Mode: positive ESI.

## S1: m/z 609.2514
strong (>30%): 609.252 [C28H42NaO13+ (precursor)]
medium (5-30%): 607.329 550.223 549.230 490.213 337.104
weak (<5%): 605.355 595.335 591.269 489.217 473.178 429.187 [C22H30NaO7+] 369.175 [C15H29O10+] 353.102 [C11H22NaO11+] 338.124 337.201 321.200 [C17H30NaO4+] 319.096 309.147 293.182 281.105 265.141 233.084 227.144 [C16H19O+] 209.130 209.105 207.096 [C10H16NaO3+] 151.071 [C7H12NaO2+]
Interpretation: Likely formula C28H42O13 ([M+Na]+, ion C28H42NaO13+). This scan alone may not settle the call. Confidence 0.90. Retention time: 3.7 min.

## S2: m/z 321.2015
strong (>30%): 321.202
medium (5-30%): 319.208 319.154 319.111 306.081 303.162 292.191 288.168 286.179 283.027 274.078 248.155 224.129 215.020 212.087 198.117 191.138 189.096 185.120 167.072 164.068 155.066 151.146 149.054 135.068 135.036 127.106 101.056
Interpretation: Tentative composition C17H30NaO4+. This ion alone may not settle the call. Retention time: 3.7 min.

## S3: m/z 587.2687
strong (>30%): 585.319 584.244 527.249 [C26H39O11+ (C2H4O2 lost)] 524.224 353.103 [C13H21O11+] 287.161 [C18H23O3+] 228.144 227.142 [C16H19O+]
medium (5-30%): 585.251 583.213 571.318 566.333 525.220 467.223 [C24H35O9+] 349.197 [C20H29O5+] 348.186 347.178 314.141 262.102 261.110 [C15H17O4+] 231.137 [C15H19O2+] 209.128 189.113 [C9H17O4+] 185.095 [C13H13O+] 169.106 149.059 [C9H9O2+] 111.076 95.044
Interpretation: Likely formula C28H42O13 ([M+H]+, ion C28H43O13+). This ion alone may not settle the call. Confidence 0.85. Retention time: 3.7 min.

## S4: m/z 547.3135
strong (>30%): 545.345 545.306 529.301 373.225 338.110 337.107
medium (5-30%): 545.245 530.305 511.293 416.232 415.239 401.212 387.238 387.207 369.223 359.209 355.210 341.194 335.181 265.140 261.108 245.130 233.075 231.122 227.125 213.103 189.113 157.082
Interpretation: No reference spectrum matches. No confident formula. Precursor loses H2O to 529.301, 2 H2O to 511.293. Retention time: 3.7 min.

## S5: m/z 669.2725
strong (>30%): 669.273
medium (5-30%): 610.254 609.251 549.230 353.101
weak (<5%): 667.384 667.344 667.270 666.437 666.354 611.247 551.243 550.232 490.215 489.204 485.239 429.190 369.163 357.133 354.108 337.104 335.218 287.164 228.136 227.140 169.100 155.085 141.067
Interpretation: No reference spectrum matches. No confident formula. Precursor loses C2H4O2 to 609.251, C6H12O6 to 489.204. Retention time: 3.8 min.

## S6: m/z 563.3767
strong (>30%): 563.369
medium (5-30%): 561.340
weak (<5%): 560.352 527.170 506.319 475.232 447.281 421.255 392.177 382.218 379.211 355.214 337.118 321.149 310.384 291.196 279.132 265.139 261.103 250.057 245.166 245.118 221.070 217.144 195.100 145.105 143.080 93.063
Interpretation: Tentative composition C27H56NaO10+. This ion alone may not settle the call. Retention time: 3.8 min.

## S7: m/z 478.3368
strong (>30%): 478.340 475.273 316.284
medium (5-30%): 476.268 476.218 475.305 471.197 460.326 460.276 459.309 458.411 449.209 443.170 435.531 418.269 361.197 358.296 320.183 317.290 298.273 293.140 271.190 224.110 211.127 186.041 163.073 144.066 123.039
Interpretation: Tentative composition C24H48NO8+. This scan alone may not settle the call. Retention time: 3.8 min.

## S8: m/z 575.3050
strong (>30%): 573.305 557.299 539.287 [C28H43O10+ (2 H2O lost)] 415.237 401.214 [C20H33O8+] 387.203 [C19H31O8+] 338.105 337.104 261.111 [C15H17O4+] 227.127 [C12H19O4+]
medium (5-30%): 558.297 540.288 461.274 [C23H41O9+] 435.233 397.227 383.203 [C20H31O7+] 370.195 369.186 [C19H29O7+] 366.141 365.193 [C20H29O6+] 365.138 361.199 335.222 [C20H31O4+] 335.183 [C19H27O5+] 263.116 245.135 [C12H21O5+] 199.096 [C10H15O4+] 125.057
Interpretation: Composition C28H47O12+; not identified further. This scan alone may not settle the call. Confidence 0.95. Retention time: 3.8 min.

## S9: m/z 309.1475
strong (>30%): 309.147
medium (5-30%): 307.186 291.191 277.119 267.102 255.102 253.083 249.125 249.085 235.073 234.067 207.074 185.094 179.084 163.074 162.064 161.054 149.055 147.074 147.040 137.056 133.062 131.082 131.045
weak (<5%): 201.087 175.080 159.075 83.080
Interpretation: Tentative composition C20H21O3+. This scan alone may not settle the call. Retention time: 3.8 min.

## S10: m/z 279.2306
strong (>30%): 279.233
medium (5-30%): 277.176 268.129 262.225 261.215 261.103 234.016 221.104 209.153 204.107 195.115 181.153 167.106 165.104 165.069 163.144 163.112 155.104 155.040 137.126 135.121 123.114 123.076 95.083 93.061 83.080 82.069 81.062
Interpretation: Tentative composition C18H31O2+. This scan alone may not settle the call. Retention time: 3.8 min.

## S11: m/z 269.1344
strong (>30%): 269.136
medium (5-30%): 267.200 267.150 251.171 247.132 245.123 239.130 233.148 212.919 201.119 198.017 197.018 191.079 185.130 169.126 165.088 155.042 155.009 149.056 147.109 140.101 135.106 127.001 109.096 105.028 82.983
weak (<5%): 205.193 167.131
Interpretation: Tentative composition C12H22NaO5+. This ion alone may not settle the call. Retention time: 3.8 min.

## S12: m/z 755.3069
strong (>30%): 755.308 [C34H52NaO17+ (precursor)]
medium (5-30%): 696.296 695.288 635.263
weak (<5%): 753.495 753.411 752.428 697.298 636.287 634.116 576.263 575.245 [C28H40NaO11+] 515.222 [C26H36NaO9+] 496.945 455.205 451.009 432.254 431.237 416.252 369.197 331.180 313.185 [C13H29O8+] 277.150 255.148 253.155 245.113 227.131 195.115
Interpretation: Tentative composition C34H52NaO17+. Confidence 0.66. Retention time: 3.8 min.

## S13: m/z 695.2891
strong (>30%): 695.288 [C32H48NaO15+ (precursor)]
medium (5-30%): 636.270 635.265 [C30H44NaO13+ (C2H4O2 lost)] 575.254
weak (<5%): 693.426 693.384 693.314 692.379 691.429 515.227 395.187 393.187 379.255 [C24H36NaO2+] 366.190 365.136 351.210 343.220 [C20H32NaO3+] 291.152 [C15H24NaO4+] 253.159 [C18H21O+] 245.130 195.116 [C15H15+] 184.070 169.099 169.077 146.103 129.064 123.078 81.027
Interpretation: Tentative composition C32H48NaO15+. Confidence 0.57. Retention time: 3.8 min.

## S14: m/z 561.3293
strong (>30%): 559.325 559.230 543.317 [C28H47O10+ (H2O lost)] 525.304 [C28H45O9+ (2 H2O lost)] 415.233 [C21H35O8+] 401.216 [C20H33O8+] 388.239 387.240 [C20H35O7+] 373.221 [C19H33O7+] 369.228 [C20H33O6+] 355.213 [C19H31O6+] 245.131 [C19H17+] 227.126 [C12H19O4+] 213.112 [C11H17O4+] 171.098
medium (5-30%): 544.316 527.320 526.303 447.265 402.223 397.226 383.204 [C20H31O7+] 356.215 277.175 217.140 189.108 157.083 125.094
Interpretation: Tentative composition C28H49O11+. Retention time: 3.8 min.

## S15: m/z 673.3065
strong (>30%): 671.287 670.276 610.253 313.180 [C20H25O3+] 253.155 [C18H21O+]
medium (5-30%): 671.410 670.353 669.278 614.285 613.277 [C30H45O13+ (C2H4O2 lost)] 611.252 599.292 549.238 433.223 415.230 [C21H35O8+] 375.174 374.200 373.205 [C15H33O10+] 331.190 [C20H27O4+] 314.185 309.174 295.163 271.172 254.159 227.124 169.098 143.103 83.043
Interpretation: Tentative composition C32H49O15+. Confidence 0.57. Retention time: 3.8 min.

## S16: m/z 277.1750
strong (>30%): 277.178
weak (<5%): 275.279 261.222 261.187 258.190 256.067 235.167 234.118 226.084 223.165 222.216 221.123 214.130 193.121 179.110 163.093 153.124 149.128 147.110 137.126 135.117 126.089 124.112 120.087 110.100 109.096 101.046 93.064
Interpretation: Tentative composition C15H26NaO3+. This scan alone may not settle the call. Retention time: 3.8 min.

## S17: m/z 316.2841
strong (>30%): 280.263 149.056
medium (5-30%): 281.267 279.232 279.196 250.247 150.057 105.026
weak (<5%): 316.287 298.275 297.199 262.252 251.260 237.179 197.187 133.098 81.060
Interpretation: Tentative composition C18H38NO3+. Much of the strong signal is not assigned to this ion. Retention time: 3.8 min.

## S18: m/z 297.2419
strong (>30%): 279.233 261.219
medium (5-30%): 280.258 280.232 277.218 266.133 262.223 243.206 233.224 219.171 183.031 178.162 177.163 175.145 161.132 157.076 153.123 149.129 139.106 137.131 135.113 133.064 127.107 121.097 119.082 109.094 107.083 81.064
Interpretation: Composition C18H33O3+; not identified further. Retention time: 3.9 min.

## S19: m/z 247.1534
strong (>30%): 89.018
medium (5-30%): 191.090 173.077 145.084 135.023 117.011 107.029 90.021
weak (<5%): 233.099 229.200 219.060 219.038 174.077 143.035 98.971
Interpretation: Tentative composition C12H23O5+. This scan alone may not settle the call. Much of the strong signal is not assigned to this ion. Retention time: 3.9 min.

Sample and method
Species: Homo sapiens
Mass spectrometer: maXis
Study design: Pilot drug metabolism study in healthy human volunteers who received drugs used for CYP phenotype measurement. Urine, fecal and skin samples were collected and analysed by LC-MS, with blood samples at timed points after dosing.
Material: skin
Clinical group: healthy
Title: DrugMetabolism
Tags: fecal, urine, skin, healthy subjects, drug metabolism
